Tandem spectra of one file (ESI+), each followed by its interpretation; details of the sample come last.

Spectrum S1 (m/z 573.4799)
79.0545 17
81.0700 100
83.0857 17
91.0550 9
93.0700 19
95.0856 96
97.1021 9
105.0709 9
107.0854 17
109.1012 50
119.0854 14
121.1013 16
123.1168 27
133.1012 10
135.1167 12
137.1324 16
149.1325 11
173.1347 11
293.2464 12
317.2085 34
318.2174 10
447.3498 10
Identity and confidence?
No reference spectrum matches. Tentative formulas, best first: C37H66O2P+ (score 0.86, explains 80%). The first would be C37H65O2P as [M+H]+. Fragments with one fitting formula: 149.1325 C11H17+, 137.1324 C10H17+, 135.1167 C10H15+, 133.1012 C10H13+, 123.1168 C9H15+, 121.1013 C9H13+, 119.0854 C9H11+, 109.1012 C8H13+, 107.0854 C8H11+, 95.0856 C7H11+, 93.0700 C7H9+, 91.0550 C7H7+, 83.0857 C6H11+, 81.0700 C6H9+, 79.0545 C6H7+. Elutes at 6.8 min.

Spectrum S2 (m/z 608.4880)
79.0544 10 C6H7+
81.0700 24 C6H9+
93.0699 21 C7H9+
95.0855 21 C7H11+
107.0855 14 C8H11+
109.1012 19 C8H13+
119.0856 8 C9H11+
121.1012 19 C9H13+
133.1012 11 C10H13+
135.1168 13 C10H15+
137.0961 13 C9H13O+
147.1168 10 C11H15+
149.1325 11 C11H17+
151.1117 10 C10H15O+
165.1274 8 C11H17O+
173.1173 17 C9H17O3+
277.2158 100 C18H29O2+
278.2190 21
279.2312 8 C18H31O2+
295.2261 68 C18H31O3+
296.2294 16
311.2934 8 C20H39O2+
What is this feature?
Tentative composition C36H66NO6+. Elutes at 6.0 min.

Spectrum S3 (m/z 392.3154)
81.0701 9 C6H9+
85.1013 17 C6H13+
86.0965 84 C5H12N+
89.0598 73
93.0699 7 C7H9+
95.0855 8 C7H11+
107.0704 6 C4H11O3+
107.0856 6 C8H11+
121.1012 6 C9H13+
132.1020 62 C6H14NO2+
133.0860 36
149.0234 28 C8H5O3+
150.0268 6
151.0965 6
169.0495 10
170.0552 8
177.1144 8
195.1228 64
349.2953 9
361.2738 14 C23H37O3+ loss of CH5N
377.3270 18
392.3139 100 C24H42NO3+ (precursor)
Identity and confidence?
Likely the lipid FA 18:3 amide of leucine (C24H41NO3, [M+H]+). Estimated probability 0.73. Elutes at 5.5 min.

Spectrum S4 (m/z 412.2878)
81.0701 9 C6H9+
86.0966 5 C5H12N+
93.0700 4 C7H9+
95.0855 9 C7H11+
102.0550 5 C4H8NO2+
104.0529 58 C4H10NS+
105.0698 4 C8H9+
107.0855 4 C8H11+
109.1013 8 C8H13+
133.0318 39 C5H9O2S+
133.1012 5 C10H13+
146.1176 4 C7H16NO2+
150.0584 100 C5H12NO2S+
151.0623 6
159.1169 5 C12H15+
364.2853 15 C22H38NO3+ loss of CH4S
365.2881 4
395.3669 8
Best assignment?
Tentatively the lipid FA 18:2 amide of methionine (C23H41NO3S, [M+H]+). Estimated probability 0.59. Elutes at 5.6 min.

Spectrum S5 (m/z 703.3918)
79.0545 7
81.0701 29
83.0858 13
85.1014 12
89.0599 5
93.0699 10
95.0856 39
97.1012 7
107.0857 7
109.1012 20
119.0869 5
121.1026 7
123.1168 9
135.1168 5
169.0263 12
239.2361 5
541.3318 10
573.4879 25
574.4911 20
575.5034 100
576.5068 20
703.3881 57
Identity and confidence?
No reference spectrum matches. No confident formula. Fragments with one fitting formula: 135.1168 C10H15+, 123.1168 C9H15+, 109.1012 C8H13+, 107.0857 C8H11+, 97.1012 C7H13+, 95.0856 C7H11+, 93.0699 C7H9+, 89.0599 C4H9O2+, 85.1014 C6H13+, 83.0858 C6H11+, 81.0701 C6H9+, 79.0545 C6H7+. Elutes at 5.1 min.

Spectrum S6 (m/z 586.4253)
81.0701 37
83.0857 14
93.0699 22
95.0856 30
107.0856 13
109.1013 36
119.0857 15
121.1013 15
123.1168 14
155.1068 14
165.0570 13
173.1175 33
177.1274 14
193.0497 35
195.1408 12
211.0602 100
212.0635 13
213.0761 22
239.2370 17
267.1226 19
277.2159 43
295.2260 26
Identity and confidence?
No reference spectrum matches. Tentative formulas, best first: C32H61NO6P+ (score 0.08, explains 100%). Fragments with one fitting formula: 173.1175 C9H17O3+, 155.1068 C9H15O2+, 123.1168 C9H15+, 121.1013 C9H13+, 119.0857 C9H11+, 109.1013 C8H13+, 107.0856 C8H11+, 95.0856 C7H11+, 93.0699 C7H9+, 83.0857 C6H11+, 81.0701 C6H9+. Elutes at 6.1 min.

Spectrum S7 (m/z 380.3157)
81.0701 11 C6H9+
95.0856 10 C7H11+
109.1012 6 C8H13+
118.0863 100 C5H12NO2+
119.0908 5
121.1013 4 C9H13+
182.1000 5
334.3105 6 C22H40NO+ loss of CH2O2
348.1994 13
349.2034 4
What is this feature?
Tentatively the lipid FA 18:2 amide of norvaline (C23H41NO3, [M+H]+). Estimated probability 0.55. Elutes at 5.6 min.

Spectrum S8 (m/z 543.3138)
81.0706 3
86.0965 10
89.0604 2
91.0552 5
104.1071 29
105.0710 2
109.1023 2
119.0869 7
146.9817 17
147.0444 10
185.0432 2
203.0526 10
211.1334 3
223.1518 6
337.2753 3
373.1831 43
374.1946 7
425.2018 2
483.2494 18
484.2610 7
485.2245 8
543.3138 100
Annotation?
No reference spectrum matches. No confident formula. Fragments with one fitting formula: 104.1071 C5H14NO+, 86.0965 C5H12N+, 81.0706 C6H9+. Possible markers: 104.1071 (choline), 86.0965 (leucine or isoleucine immonium). Elutes at 5.1 min.

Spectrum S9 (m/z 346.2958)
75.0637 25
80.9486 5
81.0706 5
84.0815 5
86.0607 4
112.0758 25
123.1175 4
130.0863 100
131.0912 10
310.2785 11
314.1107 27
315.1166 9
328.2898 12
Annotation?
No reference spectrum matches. Tentative formulas, best first: C19H40NO4+ (score 0.44, explains 44%). Fragments with one fitting formula: 130.0863 C6H12NO2+, 112.0758 C6H10NO+, 81.0706 C6H9+. Elutes at 4.6 min.

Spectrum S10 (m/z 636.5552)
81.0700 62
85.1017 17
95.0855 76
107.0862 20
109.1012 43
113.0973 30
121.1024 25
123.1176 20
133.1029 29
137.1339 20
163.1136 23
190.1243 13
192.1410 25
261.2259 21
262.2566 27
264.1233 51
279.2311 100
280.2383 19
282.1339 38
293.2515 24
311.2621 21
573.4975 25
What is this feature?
Tentative composition C39H74NO5+. Elutes at 6.8 min.

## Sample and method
Source: Zea mays with Bacillus subtilis
Acquired on: Q-Exactive
Study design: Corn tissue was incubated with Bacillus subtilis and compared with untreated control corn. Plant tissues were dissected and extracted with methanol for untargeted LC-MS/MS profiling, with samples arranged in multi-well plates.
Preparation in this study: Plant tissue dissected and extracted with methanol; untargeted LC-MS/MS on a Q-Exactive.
Material: corn plant tissue
Extract: methanol
Treatment: Bacillus subtilis inoculation
Dataset: Corn-Bacillus Interaction V
Repository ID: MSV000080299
